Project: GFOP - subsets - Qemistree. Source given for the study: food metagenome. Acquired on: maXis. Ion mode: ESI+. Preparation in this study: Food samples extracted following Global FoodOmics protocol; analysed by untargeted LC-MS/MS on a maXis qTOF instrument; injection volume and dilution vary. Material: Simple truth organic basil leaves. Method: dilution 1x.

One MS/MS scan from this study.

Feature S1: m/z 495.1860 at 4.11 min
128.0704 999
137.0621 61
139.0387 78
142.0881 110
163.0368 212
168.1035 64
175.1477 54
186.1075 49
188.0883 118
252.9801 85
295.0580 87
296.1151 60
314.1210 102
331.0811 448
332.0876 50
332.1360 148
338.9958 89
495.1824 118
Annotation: Small ions: 139.0387 C7H7O3+, 128.0704 C6H10NO2+. Formula: undetermined. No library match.
